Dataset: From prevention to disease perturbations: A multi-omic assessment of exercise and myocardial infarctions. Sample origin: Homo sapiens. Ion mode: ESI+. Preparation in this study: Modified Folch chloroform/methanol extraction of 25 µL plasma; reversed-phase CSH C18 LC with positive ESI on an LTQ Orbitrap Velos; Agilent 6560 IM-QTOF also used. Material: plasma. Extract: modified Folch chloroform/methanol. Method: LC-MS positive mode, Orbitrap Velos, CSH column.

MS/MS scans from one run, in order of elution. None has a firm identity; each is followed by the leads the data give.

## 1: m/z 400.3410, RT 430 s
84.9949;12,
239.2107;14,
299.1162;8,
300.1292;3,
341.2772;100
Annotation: Ion formula probably C23H46NO4+. Much of the strong signal is not assigned to this ion.

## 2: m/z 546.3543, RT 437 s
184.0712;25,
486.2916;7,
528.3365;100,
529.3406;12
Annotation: Composition C28H53NO7P+; not identified further.

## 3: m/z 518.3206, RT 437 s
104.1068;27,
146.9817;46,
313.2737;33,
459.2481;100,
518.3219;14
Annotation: Probably LPC 16:0, C24H50NO7P, as [M+Na]+. (p = 0.79).
Annotated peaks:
- 104.1068 C5H14NO+
- 146.9817 C2H5NaO4P+
- 313.2737 C19H37O3+
- 459.2481 C21H41NaO7P+ (loss of C3H9N)
- 518.3219 precursor

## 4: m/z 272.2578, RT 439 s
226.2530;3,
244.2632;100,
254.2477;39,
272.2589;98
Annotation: Ion C16H34NO2+, likely [M+H]+ of C16H33NO2; structure open. (p = 0.84).
Annotated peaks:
- 244.2632 C15H34NO+ (loss of CO)
- 254.2477 C16H32NO+ (loss of H2O)
- 272.2589 precursor

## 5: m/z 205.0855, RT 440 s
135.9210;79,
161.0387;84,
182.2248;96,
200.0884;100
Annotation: Ion formula probably C12H13O3+.

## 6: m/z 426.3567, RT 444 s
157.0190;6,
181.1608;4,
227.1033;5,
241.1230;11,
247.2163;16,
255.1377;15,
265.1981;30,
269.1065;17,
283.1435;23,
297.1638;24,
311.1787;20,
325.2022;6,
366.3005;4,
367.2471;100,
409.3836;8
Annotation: Composition C25H48NO4+; not identified further. A better scan would help confirm this. Much of the strong signal is not assigned to this ion.

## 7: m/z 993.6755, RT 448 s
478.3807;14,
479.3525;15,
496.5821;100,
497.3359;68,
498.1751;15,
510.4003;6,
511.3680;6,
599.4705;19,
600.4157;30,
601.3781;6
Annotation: Composition C48H101N2O14P2+; not identified further. What was isolated is the M+2 isotope of that ion.

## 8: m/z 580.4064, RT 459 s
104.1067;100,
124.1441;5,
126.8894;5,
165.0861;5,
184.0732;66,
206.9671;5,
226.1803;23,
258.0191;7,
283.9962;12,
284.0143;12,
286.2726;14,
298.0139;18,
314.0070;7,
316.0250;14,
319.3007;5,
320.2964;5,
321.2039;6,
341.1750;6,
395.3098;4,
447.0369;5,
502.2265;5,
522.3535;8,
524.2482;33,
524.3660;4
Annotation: Ion formula probably C28H59N3O7P+. A better scan would help confirm this. (p = 0.72).
Annotated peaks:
- 104.1067 C5H14NO+
- 165.0861 C5H13N2O4+
- 184.0732 C5H15NO4P+
- 226.1803 C13H24NO2+
- 286.2726 C17H36NO2+
- 522.3535 C26H53NO7P+ (loss of C2H6N2)

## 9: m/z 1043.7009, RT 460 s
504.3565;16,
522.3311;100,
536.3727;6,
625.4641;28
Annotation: Composition C52H105N2O14P2+; not identified further. A better scan would help confirm this. Much of the strong signal is not assigned to this ion.

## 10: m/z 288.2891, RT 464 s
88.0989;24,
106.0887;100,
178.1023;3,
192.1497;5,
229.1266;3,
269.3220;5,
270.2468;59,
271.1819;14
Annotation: Ion formula probably C17H38NO2+.

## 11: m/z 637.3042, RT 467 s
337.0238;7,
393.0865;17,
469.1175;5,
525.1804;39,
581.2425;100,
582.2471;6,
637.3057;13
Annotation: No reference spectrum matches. Tentative formulas, best first: C27H50NaO15+ 0.27. Precursor loses C4H8 to 581.2425.

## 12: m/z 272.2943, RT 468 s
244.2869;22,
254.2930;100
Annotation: Ion formula probably C17H38NO+. A better scan would help confirm this.

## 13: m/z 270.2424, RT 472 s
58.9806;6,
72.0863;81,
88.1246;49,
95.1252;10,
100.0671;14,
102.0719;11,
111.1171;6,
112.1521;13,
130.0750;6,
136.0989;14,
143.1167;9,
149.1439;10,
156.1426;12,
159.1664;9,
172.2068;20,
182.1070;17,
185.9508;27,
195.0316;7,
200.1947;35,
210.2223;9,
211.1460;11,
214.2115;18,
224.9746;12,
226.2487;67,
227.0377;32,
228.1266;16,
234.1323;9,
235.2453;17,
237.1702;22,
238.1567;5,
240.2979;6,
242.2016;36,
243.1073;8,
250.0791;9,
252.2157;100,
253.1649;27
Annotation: Ion formula probably C16H32NO2+.

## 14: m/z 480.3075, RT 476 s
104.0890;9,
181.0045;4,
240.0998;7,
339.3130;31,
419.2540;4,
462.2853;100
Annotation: Ion formula probably C23H47NO7P+. A better scan would help confirm this. Much of the strong signal is not assigned to this ion.

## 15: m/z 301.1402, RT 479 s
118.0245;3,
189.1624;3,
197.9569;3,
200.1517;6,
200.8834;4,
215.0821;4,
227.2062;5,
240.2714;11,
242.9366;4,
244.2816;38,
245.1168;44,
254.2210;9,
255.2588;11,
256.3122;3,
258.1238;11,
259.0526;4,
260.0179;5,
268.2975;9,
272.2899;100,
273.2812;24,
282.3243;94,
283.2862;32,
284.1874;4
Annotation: Ion formula probably C16H22NaO4+.

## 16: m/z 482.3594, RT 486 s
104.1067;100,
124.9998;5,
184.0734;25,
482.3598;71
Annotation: Probably LPC O-16:0, C24H52NO6P, as [M+H]+. (p = 0.84).
Annotated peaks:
- 104.1067 C5H14NO+
- 124.9998 C2H6O4P+
- 184.0734 C5H15NO4P+
- 482.3598 precursor
